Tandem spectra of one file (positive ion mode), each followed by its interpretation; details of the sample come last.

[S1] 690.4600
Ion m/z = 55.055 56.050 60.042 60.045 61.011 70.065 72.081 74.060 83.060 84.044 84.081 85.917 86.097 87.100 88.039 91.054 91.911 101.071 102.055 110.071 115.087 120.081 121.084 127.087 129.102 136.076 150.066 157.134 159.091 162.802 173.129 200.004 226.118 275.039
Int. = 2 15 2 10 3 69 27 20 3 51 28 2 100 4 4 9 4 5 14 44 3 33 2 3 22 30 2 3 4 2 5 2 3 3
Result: Small ions: 173.129 C8H17N2O2+, 136.076 C8H10NO+, 129.102 C6H13N2O+, 120.081 C8H10N+, 110.071 C5H8N3+, 102.055 C4H8NO2+, 101.071 C4H9N2O+, 91.054 C7H7+, 86.097 C5H12N+, 84.081 C5H10N+, 84.044 C4H6NO+, 74.060 C3H8NO+, 72.081 C4H10N+, 70.065 C4H8N+, 60.045 C2H6NO+, 56.050 C3H6N+. Retention time: 4.6 min.

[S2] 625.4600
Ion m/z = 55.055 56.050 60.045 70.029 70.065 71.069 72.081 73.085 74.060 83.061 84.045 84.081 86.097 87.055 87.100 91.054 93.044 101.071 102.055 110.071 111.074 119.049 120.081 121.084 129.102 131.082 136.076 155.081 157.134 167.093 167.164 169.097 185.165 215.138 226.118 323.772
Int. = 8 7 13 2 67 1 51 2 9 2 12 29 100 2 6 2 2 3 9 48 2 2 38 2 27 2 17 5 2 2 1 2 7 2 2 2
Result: Small ions: 155.081 C7H11N2O2+, 136.076 C8H10NO+, 129.102 C6H13N2O+, 120.081 C8H10N+, 110.071 C5H8N3+, 102.055 C4H8NO2+, 86.097 C5H12N+, 84.081 C5H10N+, 84.045 C4H6NO+, 74.060 C3H8NO+, 72.081 C4H10N+, 70.065 C4H8N+, 60.045 C2H6NO+, 56.050 C3H6N+, 55.055 C4H7+. Retention time: 4.5 min.

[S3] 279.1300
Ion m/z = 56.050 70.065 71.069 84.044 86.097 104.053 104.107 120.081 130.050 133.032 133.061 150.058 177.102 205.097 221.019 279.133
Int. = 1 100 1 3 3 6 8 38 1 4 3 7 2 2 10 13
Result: Small ions: 120.081 C8H10N+, 104.107 C5H14NO+, 70.065 C4H8N+. Retention time: 0.5 min.

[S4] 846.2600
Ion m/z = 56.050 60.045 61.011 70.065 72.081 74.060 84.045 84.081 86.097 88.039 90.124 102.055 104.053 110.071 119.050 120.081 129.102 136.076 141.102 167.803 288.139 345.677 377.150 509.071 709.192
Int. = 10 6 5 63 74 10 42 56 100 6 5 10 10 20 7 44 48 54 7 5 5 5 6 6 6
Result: Small ions: 141.102 C7H13N2O+, 136.076 C8H10NO+, 129.102 C6H13N2O+, 120.081 C8H10N+, 110.071 C5H8N3+, 102.055 C4H8NO2+, 88.039 C3H6NO2+, 86.097 C5H12N+, 84.081 C5H10N+, 84.045 C4H6NO+, 74.060 C3H8NO+, 72.081 C4H10N+, 70.065 C4H8N+, 60.045 C2H6NO+, 56.050 C3H6N+. Retention time: 4.3 min.

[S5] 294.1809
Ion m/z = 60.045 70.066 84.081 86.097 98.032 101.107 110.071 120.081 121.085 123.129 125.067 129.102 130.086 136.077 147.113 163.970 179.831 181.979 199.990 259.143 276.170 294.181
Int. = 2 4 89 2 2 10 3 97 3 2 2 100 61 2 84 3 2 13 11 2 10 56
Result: [M+H]+ of C15H23N3O3; probably phenylalanyllysine, NCCCCC(NC(=O)C(N)Cc1ccccc1)C(=O)O or a near isomer. Retention time: 0.4 min.
Candidates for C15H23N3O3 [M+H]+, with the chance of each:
phenylalanyllysine, NCCCCC(NC(=O)C(N)Cc1ccccc1)C(=O)O: 0.73
not listed: 0.27
Peak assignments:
70.066: C4H8N+
84.081: C5H10N+
101.107: C5H13N2+
120.081: C8H10N+
129.102: C6H13N2O+
130.086: C6H12NO2+
147.113: C6H15N2O2+
276.170: C15H22N3O2+
294.181: precursor

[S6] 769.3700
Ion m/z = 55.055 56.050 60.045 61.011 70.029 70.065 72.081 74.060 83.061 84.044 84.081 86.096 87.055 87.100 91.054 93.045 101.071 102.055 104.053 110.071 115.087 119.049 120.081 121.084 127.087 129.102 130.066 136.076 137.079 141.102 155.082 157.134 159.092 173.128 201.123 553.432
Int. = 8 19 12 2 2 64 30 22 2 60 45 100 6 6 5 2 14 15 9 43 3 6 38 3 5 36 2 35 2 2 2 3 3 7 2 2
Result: Small ions: 136.076 C8H10NO+, 129.102 C6H13N2O+, 127.087 C6H11N2O+, 120.081 C8H10N+, 110.071 C5H8N3+, 102.055 C4H8NO2+, 101.071 C4H9N2O+, 91.054 C7H7+, 87.055 C3H7N2O+, 86.096 C5H12N+, 84.081 C5H10N+, 84.044 C4H6NO+, 74.060 C3H8NO+, 72.081 C4H10N+, 70.065 C4H8N+, 60.045 C2H6NO+, 56.050 C3H6N+, 55.055 C4H7+. Retention time: 4.6 min.

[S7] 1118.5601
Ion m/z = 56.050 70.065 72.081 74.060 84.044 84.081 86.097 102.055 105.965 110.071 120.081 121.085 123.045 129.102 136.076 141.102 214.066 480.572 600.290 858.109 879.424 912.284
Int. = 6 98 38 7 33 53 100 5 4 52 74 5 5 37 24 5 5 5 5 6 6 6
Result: Small ions: 136.076 C8H10NO+, 129.102 C6H13N2O+, 120.081 C8H10N+, 110.071 C5H8N3+, 86.097 C5H12N+, 84.081 C5H10N+, 84.044 C4H6NO+, 74.060 C3H8NO+, 72.081 C4H10N+, 70.065 C4H8N+, 56.050 C3H6N+. Retention time: 4.7 min.

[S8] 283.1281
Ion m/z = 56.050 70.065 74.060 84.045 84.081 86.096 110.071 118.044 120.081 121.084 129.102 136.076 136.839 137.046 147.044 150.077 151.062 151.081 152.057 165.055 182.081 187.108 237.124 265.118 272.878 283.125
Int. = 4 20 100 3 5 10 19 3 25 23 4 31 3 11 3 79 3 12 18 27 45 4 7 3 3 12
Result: Tentatively Thr-Tyr, CC(O)C(N)C(=O)NC(Cc1ccc(O)cc1)C(=O)O or a related isomer (C13H18N2O5, [M+H]+). Retention time: 0.4 min.
Candidates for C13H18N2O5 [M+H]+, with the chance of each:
Thr-Tyr, CC(O)C(N)C(=O)NC(Cc1ccc(O)cc1)C(=O)O: 0.56
not listed: 0.44
Peak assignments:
70.065: C4H8N+
74.060: C3H8NO+
84.081: C5H10N+
86.096: C5H12N+
120.081: C8H10N+
136.076: C8H10NO+
165.055: C9H9O3+
182.081: C9H12NO3+
187.108: C8H15N2O3+
237.124: C12H17N2O3+

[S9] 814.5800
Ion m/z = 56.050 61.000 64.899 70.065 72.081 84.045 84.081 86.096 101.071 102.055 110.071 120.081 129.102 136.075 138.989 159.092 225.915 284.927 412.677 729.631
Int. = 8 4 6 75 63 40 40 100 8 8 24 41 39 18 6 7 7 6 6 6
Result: Small ions: 159.092 C10H11N2+, 129.102 C6H13N2O+, 120.081 C8H10N+, 110.071 C5H8N3+, 102.055 C4H8NO2+, 101.071 C4H9N2O+, 86.096 C5H12N+, 84.081 C5H10N+, 84.045 C4H6NO+, 72.081 C4H10N+, 70.065 C4H8N+, 56.050 C3H6N+. Retention time: 4.6 min.

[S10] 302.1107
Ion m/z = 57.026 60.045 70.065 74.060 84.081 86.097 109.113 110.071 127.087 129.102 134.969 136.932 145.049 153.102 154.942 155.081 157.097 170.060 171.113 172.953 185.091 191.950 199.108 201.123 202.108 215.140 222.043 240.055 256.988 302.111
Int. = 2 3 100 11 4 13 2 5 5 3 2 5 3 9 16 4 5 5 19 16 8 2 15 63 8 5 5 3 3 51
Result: [M+Na]+ of C13H17N3O4; probably Phe-Gly-Gly, NC(Cc1ccccc1)C(=O)NCC(=O)NCC(=O)O or a near isomer. This ion alone may not settle the call. Retention time: 0.5 min.
Peak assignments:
70.065: C4H8N+
74.060: C3H8NO+
84.081: C5H10N+
86.097: C5H12N+
110.071: C5H8N3+
127.087: C6H11N2O+
153.102: C8H13N2O+
155.081: C7H11N2O2+
157.097: C7H13N2O2+
170.060: C11H8NO+
171.113: C8H15N2O2+
199.108: C9H15N2O3+
202.108: C9H16NO4+
302.111: precursor

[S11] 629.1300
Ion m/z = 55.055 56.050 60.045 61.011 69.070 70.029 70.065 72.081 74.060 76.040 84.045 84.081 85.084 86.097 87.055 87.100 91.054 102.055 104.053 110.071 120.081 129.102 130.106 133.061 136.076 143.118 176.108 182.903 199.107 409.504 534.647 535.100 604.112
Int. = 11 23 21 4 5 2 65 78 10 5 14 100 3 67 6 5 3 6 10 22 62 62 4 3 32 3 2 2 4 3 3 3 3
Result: Small ions: 136.076 C8H10NO+, 129.102 C6H13N2O+, 120.081 C8H10N+, 110.071 C5H8N3+, 102.055 C4H8NO2+, 87.055 C3H7N2O+, 86.097 C5H12N+, 84.081 C5H10N+, 84.045 C4H6NO+, 76.040 C2H6NO2+, 74.060 C3H8NO+, 72.081 C4H10N+, 70.065 C4H8N+, 69.070 C5H9+, 60.045 C2H6NO+, 56.050 C3H6N+, 55.055 C4H7+. Retention time: 4.3 min.

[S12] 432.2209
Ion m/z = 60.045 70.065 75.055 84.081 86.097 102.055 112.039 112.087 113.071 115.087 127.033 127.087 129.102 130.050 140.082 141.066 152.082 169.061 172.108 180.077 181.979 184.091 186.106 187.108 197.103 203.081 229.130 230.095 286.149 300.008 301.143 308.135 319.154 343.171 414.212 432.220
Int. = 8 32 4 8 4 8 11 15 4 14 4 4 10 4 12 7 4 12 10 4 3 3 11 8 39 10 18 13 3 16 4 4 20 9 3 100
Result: Small ions: 172.108 C7H14N3O2+, 169.061 C7H9N2O3+, 152.082 C7H10N3O+, 141.066 C6H9N2O2+, 140.082 C6H10N3O+, 130.050 C5H8NO3+, 129.102 C6H13N2O+, 127.087 C6H11N2O+, 115.087 C5H11N2O+, 113.071 C5H9N2O+, 112.087 C5H10N3+, 112.039 C5H6NO2+, 102.055 C4H8NO2+, 86.097 C5H12N+, 84.081 C5H10N+, 75.055 C2H7N2O+, 70.065 C4H8N+, 60.045 C2H6NO+. Retention time: 0.4 min.

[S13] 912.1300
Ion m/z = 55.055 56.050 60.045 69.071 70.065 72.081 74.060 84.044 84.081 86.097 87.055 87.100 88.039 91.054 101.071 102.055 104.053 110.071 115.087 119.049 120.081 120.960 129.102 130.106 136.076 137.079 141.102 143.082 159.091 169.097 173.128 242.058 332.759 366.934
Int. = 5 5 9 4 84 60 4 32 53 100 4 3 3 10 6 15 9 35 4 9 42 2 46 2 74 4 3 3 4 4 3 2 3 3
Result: Small ions: 136.076 C8H10NO+, 129.102 C6H13N2O+, 120.081 C8H10N+, 110.071 C5H8N3+, 102.055 C4H8NO2+, 101.071 C4H9N2O+, 91.054 C7H7+, 86.097 C5H12N+, 84.081 C5H10N+, 84.044 C4H6NO+, 72.081 C4H10N+, 70.065 C4H8N+, 60.045 C2H6NO+, 56.050 C3H6N+, 55.055 C4H7+. Retention time: 4.4 min.

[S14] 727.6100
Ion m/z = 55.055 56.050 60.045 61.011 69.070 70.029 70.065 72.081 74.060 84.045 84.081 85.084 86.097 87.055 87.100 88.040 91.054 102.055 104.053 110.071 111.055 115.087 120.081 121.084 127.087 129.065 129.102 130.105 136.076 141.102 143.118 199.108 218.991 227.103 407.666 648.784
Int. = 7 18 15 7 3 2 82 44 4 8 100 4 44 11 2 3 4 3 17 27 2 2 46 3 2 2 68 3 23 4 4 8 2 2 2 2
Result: Small ions: 136.076 C8H10NO+, 129.102 C6H13N2O+, 120.081 C8H10N+, 110.071 C5H8N3+, 87.055 C3H7N2O+, 86.097 C5H12N+, 84.081 C5H10N+, 84.045 C4H6NO+, 72.081 C4H10N+, 70.065 C4H8N+, 60.045 C2H6NO+, 56.050 C3H6N+, 55.055 C4H7+. Retention time: 4.3 min.

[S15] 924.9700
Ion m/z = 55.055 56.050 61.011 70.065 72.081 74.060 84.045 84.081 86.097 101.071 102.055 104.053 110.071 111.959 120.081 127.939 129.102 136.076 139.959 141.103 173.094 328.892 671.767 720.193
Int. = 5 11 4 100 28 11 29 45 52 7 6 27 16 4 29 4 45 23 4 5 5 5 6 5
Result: Small ions: 136.076 C8H10NO+, 129.102 C6H13N2O+, 120.081 C8H10N+, 110.071 C5H8N3+, 102.055 C4H8NO2+, 101.071 C4H9N2O+, 86.097 C5H12N+, 84.081 C5H10N+, 84.045 C4H6NO+, 74.060 C3H8NO+, 72.081 C4H10N+, 70.065 C4H8N+, 56.050 C3H6N+, 55.055 C4H7+. Retention time: 3.9 min.

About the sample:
Sample origin: Mus musculus
MS platform: Q Exactive
Preparation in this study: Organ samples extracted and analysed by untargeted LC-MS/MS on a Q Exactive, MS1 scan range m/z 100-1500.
Sex: female
Material: spleen
Study: ABX 3D Mouse Plates 22-28
MassIVE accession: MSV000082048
